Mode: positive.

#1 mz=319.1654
strong (>30%): 301.1535 [C17H21N2O3+ (H2O lost)] 229.1302
medium (5-30%): 211.0846 199.1261 227.1127 [C11H17NO4+•] 230.1397 [C14H18N2O+•] 289.1571 225.1015 [C14H13N2O+ (C3H10O3 lost)] 132.0520 197.1055 [C13H13N2+ (C4H10O4 lost)] 213.1010 [C13H13N2O+ (C4H10O3 lost)] 183.1194 200.1060 [C13H14NO+ (C4H9NO3 lost)] 137.0588 [C8H9O2+ (C9H14N2O2 lost)] 124.0497 207.0835 91.0530 [C7H7+] 190.0552 302.1575 127.0832 173.0934 150.0947
-> Ion C17H23N2O4+, likely [M+H]+ of C17H22N2O4; structure open. This scan alone may not settle the call. tR 3.0 min.

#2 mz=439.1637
strong (>30%): 207.0906 [C14H11N2+] 403.1421 [C22H20ClN6+ (2 H2O lost)] 375.1364 235.0970
medium (5-30%): 421.1539 192.0783 180.0799 [C13H10N+] 208.0937 339.1596 205.0749 [C14H9N2+] 377.1342 405.1405 206.0818 404.1451 376.1394 169.0523 [C8H10ClN2+] 190.0639 [C14H8N+] 393.1475
weak (<5%): 236.1002 178.0734 [C6H13ClN3O+] 423.1497 152.0603
-> Ion C22H24ClN6O2+, likely [M+H]+ of C22H23ClN6O2; structure open. Class: Azoles. tR 3.0 min.
Ranked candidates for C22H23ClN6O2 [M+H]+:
- CC(O)CCc1nc(Cl)c(CO)n1Cc1ccc(-c2ccccc2-c2nn[nH]n2)cc1 0.19
- CCCC(O)c1nc(Cl)c(CO)n1Cc1ccc(-c2ccccc2-c2nn[nH]n2)cc1 0.15
- something else 0.66

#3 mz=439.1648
strong (>30%): 207.0915 [C13H16Cl+] 403.1415 [C22H20ClN6+ (2 H2O lost)]
medium (5-30%): 205.0757 192.0673 [C13H8N2+•] 375.1365 235.0976 206.0828 [C14H10N2+•] 180.0816 166.0624 [C6H13ClNO2+] 223.0876 [C13H16ClO+] 165.0684 [C13H9+] 190.0633 [C14H8N+] 170.0579 [C11H8NO+] 178.0897 150.0681 421.1490 [C22H22ClN6O+ (H2O lost)] 153.0585 187.1279 [C6H15N6O+] 363.1314 [C16H20ClN6O2+ (C6H4 lost)] 201.1693 405.1371 126.0921
-> [M+H]+ of C22H23ClN6O2; a weak lead is CC(O)CCc1nc(Cl)c(CO)n1Cc1ccc(-c2ccccc2-c2nn[nH]n2)cc1 or something close to it. tR 3.1 min.
Ranked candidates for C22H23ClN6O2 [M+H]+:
- CCCC(O)c1nc(Cl)c(CO)n1Cc1ccc(-c2ccccc2-c2nn[nH]n2)cc1 0.23
- CCCCc1nc(Cl)c(C(O)O)n1Cc1ccc(-c2ccccc2-c2nn[nH]n2)cc1 0.16
- CCCCc1nc(Cl)c(COO)n1Cc1ccc(-c2ccccc2-c2nn[nH]n2)cc1 0.11
- CC(O)CCc1nc(Cl)c(CO)n1Cc1ccc(-c2ccccc2-c2nn[nH]n2)cc1 0.08
- something else 0.42

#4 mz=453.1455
strong (>30%): 207.0925 [C13H16Cl+] 235.0990 [C13H16ClN2+] 190.0648 [C14H8N+] 180.0822 205.0745 [C14H9N2+]
medium (5-30%): 178.0739 140.0488 [C10H6N+] 153.0631 206.0855 [C13H15Cl+•] 107.0824 310.1557 191.0720 [C14H9N+•] 192.0691 152.0622 225.1542 176.0618 [C14H8+•] 236.0964 115.0534 [C9H7+] 393.4669 150.0442 433.3405 208.1026
-> Ion C22H22ClN6O3+, likely [M+H]+ of C22H21ClN6O3; structure open. This scan alone may not settle the call. tR 3.1 min.

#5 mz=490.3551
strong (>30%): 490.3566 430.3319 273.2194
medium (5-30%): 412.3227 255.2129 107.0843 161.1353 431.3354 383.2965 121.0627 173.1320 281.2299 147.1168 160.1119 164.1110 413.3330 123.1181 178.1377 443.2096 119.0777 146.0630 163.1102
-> Mass differences fit C2H4O2 to 430.3319. Low-mass fragments fit 173.1320 C13H17+, 160.1119 C11H14N+, 107.0843 C8H11+. Formula: undetermined. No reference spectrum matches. tR 3.1 min.

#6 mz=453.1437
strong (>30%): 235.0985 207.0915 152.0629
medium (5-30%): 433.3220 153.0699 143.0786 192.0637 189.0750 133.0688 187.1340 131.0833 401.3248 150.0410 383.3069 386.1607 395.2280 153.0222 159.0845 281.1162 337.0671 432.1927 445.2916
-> Composition C22H22ClN6O3+; not identified further. This scan alone may not settle the call. tR 3.1 min.

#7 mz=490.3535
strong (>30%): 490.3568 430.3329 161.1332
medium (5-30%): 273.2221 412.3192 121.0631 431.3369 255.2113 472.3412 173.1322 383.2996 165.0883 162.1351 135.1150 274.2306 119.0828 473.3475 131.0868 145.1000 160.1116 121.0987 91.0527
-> Mass differences fit H2O to 472.3412. Low-mass fragments fit 173.1322 C13H17+, 160.1116 C11H14N+, 145.1000 C11H13+, 135.1150 C10H15+, 91.0527 C7H7+. Formula: undetermined. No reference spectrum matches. tR 3.1 min.

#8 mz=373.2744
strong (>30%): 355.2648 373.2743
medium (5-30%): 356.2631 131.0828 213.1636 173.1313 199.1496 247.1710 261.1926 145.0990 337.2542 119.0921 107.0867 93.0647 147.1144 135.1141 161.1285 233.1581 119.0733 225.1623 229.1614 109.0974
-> Ion formula probably C24H37O3+. tR 3.1 min.

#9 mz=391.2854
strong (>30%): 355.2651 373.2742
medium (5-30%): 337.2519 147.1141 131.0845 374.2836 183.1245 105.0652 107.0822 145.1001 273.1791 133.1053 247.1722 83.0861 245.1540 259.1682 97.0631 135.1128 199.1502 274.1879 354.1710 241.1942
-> Ion formula probably C24H39O4+. tR 3.1 min.

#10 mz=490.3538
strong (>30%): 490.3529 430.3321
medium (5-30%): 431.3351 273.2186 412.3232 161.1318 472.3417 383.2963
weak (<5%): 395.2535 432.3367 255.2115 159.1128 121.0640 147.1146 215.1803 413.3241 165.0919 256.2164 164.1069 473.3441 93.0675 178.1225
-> Mass differences fit H2O to 472.3417, C2H4O2 to 430.3321. Low-mass fragments fit 161.1318 C12H17+. Formula: undetermined. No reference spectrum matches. tR 3.1 min.

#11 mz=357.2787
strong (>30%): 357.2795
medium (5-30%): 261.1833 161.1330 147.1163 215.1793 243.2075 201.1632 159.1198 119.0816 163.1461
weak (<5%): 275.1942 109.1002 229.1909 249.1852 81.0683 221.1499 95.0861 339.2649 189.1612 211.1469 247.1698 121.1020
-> Formula candidates: C24H37O2+ (score 0.91, explains 49%). If C24H37O2+: peaks explained: 339.2649 C24H35O+, 261.1833 C17H25O2+, 243.2075 C18H27+, 211.1469 C16H19+, 201.1632 C15H21+, 163.1461 C12H19+, 147.1163 C11H15+, 109.1002 C8H13+, 81.0683 C6H9+. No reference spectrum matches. tR 3.1 min.

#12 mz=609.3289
strong (>30%): 166.0852 [C9H12NO2+] 291.1677 [C16H23N2O3+] 150.0907 [C9H12NO+] 148.0746 [C9H10NO+] 293.1855 [C16H25N2O3+] 609.3282 [C33H45N4O7+ (precursor)] 168.0994 [C7H12N4O+•]
medium (5-30%): 273.1545 [C11H21N4O4+] 299.1363 [C17H19N2O3+] 292.1726 275.1763 [C21H23+] 294.1892 588.2845 231.1452 233.1671 484.2435 607.3046 126.0891 301.1488 [C12H21N4O5+] 481.1914 [C26H29N2O7+ (C7H16N2 lost)] 240.1192 108.0816
-> Ion C33H45N4O7+, likely [M+H]+ of C33H44N4O7; structure open. tR 3.2 min.

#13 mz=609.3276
strong (>30%): 293.1857 [C19H23N3+•] 168.1006 [C9H14NO2+] 150.0915 301.1545 [C20H19N3+•] 166.0876
medium (5-30%): 148.0723 291.1727 [C21H23O+] 108.0812 273.1576 [C16H21N2O2+] 302.1555 607.3032 341.1453 275.1738 [C16H23N2O2+] 303.1686 [C17H23N2O3+] 294.1759 359.1577 [C19H23N2O5+] 106.0632 233.1671 126.0862 220.1100 [C16H14N+] 232.1540 [C11H22NO4+] 199.1296
-> Ion C33H45N4O7+, likely [M+H]+ of C33H44N4O7; structure open. This scan alone may not settle the call. tR 3.2 min.
Ranked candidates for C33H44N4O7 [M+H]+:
- CCC1=C(C)C(Cc2[nH]c(Cc3[nH]c(CC4NC(=O)C(C)=C4CCO)c(C)c3CCC(=O)O)c(CCC(=O)O)c2C)NC1=O 0.22
- CC=C1C(=O)NC(Cc2[nH]c(Cc3[nH]c(=CC4NC(=O)C(C)C4CC)c(=CO)c3CCC(=O)O)c(CCC(=O)O)c2C)C1C 0.03
- CCC1C(=O)NC(Cc2[nH]c(Cc3[nH]c(C=C4NC(=O)C(C)C4CC)c(C)c3CCC(=O)O)c(CCC(=O)O)c2C)C1=CO 0.03
- something else 0.72

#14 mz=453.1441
strong (>30%): 251.0956 223.0862 194.0726 [C11H13ClN+] 196.0757 [C10H13ClN2+•]
medium (5-30%): 195.0858 [C8H11N4O2+] 165.0686 [C13H9+] 252.0925 168.0769 224.0892 205.0767 [C13H14Cl+] 222.0750 206.0609 207.0876 221.0726 [C13H14ClO+] 177.0605 169.0616 [C6H14ClO3+] 208.0721 [C8H15ClNO3+] 163.0621 [C6H12ClN2O+] 204.0651 [C11H10NO3+] 139.0519 [C5H12ClO2+] 377.1501 156.0468
-> Composition C22H22ClN6O3+; not identified further. Class: Benzene and substituted derivatives. tR 3.2 min.

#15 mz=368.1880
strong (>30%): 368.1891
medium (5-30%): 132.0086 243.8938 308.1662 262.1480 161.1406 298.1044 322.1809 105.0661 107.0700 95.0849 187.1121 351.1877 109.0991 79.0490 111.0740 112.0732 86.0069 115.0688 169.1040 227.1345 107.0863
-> Mass differences fit CH2O2 to 322.1809, C2H4O2 to 308.1662. Low-mass fragments fit 107.0700 C4H11O3+, 95.0849 C7H11+. Formula: undetermined. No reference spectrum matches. tR 3.3 min.

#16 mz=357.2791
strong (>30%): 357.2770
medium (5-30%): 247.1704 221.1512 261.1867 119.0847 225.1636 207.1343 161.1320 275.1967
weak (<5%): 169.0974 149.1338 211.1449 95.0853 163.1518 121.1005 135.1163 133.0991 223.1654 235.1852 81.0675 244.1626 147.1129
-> Ion formula probably C24H37O2+. tR 3.3 min.

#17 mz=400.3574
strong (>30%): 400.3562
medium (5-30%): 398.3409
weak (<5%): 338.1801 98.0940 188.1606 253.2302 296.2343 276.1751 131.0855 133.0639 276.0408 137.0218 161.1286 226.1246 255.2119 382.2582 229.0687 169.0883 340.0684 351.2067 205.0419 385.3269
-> Ion formula probably C27H46NO+. This scan alone may not settle the call. tR 3.4 min.

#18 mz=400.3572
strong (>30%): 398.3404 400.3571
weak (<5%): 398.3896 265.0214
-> Ion formula probably C27H46NO+. This scan alone may not settle the call. tR 3.4 min.

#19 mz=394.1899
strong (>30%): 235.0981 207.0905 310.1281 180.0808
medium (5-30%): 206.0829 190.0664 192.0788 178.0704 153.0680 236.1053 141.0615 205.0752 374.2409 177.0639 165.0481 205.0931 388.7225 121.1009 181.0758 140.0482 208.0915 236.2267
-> Low-mass fragments fit 121.1009 C9H13+. Formula: undetermined. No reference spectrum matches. tR 3.4 min.

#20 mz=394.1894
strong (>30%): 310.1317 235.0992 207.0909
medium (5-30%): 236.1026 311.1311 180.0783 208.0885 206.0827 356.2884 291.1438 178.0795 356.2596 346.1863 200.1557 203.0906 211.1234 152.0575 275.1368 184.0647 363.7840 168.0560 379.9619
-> Ion C21H24N5O3+, likely [M+H]+ of C21H23N5O3; structure open. tR 3.4 min.

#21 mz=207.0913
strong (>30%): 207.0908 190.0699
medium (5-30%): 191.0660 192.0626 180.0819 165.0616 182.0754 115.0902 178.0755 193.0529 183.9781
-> Composition C14H11N2+; not identified further. This scan alone may not settle the call. tR 3.5 min.

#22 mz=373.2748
strong (>30%): 355.2607 [C24H35O2+ (H2O lost)] 356.2661
medium (5-30%): 373.2760 245.1552 145.1018 239.1780 [C18H23+ (C6H14O3 lost)] 337.2514 [C24H33O+ (2 H2O lost)] 95.0847 [C7H11+] 254.2003 [C19H26+•] 357.2675 147.1165 [C11H15+] 129.0708 207.0856 153.0973 81.0694 [C6H9+] 119.0870 199.1470 [C15H19+ (C9H18O3 lost)] 247.1755 259.1732 196.0797 371.2108 157.0971
-> Ion formula probably C24H37O3+. tR 3.5 min.

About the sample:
Organism: Homo sapiens
Instrument: maXis
Material: feces
Clinical group: liver cirrhosis
Method: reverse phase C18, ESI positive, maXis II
Extract: methanol-water (1:1)
Project: twin study
Tags: fecal, NAFLD, twins
Repository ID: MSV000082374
